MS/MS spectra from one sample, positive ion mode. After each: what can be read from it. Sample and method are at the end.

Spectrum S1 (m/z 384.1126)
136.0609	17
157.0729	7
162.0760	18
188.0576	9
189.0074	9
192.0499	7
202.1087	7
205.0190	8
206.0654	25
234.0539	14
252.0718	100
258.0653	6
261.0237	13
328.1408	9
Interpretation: Likely S-N6-succinyladenosine, O=C(O)CC(Nc1ncnc2c1ncn2C1OC(CO)C(O)C1O)C(=O)O (C14H17N5O8, [M+H]+). A better scan would help confirm this. (p = 0.72). RT 0.7 min.
Annotated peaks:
  162.0760 C6H12NO4+
  192.0499 C6H10NO6+
  202.1087 C10H12N5+
  205.0190 C4H5N4O6+
  206.0654 C7H12NO6+
  252.0718 C9H10N5O4+ (piece *n1cnc2c(NC(CC(=O)O)C(=O)O)ncnc21)
Structure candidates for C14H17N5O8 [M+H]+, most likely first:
  72% S-N6-succinyladenosine, O=C(O)CC(Nc1ncnc2c1ncn2C1OC(CO)C(O)C1O)C(=O)O
  28% something else

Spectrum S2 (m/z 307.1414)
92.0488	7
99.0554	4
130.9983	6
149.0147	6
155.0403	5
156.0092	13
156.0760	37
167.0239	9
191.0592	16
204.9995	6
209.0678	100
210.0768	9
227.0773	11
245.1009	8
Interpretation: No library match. No confident formula. Low-mass fragments fit 156.0760 C6H10N3O2+, 92.0488 C6H6N+. RT 3.9 min.

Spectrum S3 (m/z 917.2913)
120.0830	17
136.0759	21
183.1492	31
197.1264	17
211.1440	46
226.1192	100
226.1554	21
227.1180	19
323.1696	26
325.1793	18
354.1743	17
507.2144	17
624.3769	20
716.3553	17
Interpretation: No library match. No confident formula. Low-mass fragments fit 136.0759 C8H10NO+. Commonly read as 136.0759 (tyrosine immonium), though other structures fit. RT 5.0 min.

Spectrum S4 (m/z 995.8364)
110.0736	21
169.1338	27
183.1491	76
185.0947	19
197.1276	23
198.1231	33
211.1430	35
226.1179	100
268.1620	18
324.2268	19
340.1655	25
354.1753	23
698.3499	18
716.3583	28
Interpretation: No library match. No confident formula. Low-mass fragments fit 169.1338 C9H17N2O+. RT 5.0 min.

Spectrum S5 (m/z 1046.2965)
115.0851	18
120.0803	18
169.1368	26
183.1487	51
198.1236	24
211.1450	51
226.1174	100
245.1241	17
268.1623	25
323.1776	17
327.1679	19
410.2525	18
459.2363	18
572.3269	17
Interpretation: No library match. No confident formula. Low-mass fragments fit 120.0803 C8H10N+. Commonly read as 120.0803 (phenylalanine immonium), though other structures fit. RT 5.1 min.

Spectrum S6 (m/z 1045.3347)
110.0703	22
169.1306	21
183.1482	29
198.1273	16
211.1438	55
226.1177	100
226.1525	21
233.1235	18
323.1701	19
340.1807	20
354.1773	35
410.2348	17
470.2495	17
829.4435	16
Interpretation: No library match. No confident formula. Low-mass fragments fit 110.0703 C5H8N3+. Commonly read as 110.0703 (histidine immonium), though other structures fit. RT 5.1 min.

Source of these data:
Species: Homo sapiens
Mass spectrometer: maXis
Sample: material: breast milk; extract: methanol-water (4:1); clinical group: healthy; method: positive ESI, C18 RP-UPLC, maXis Impact, 10 uL injection
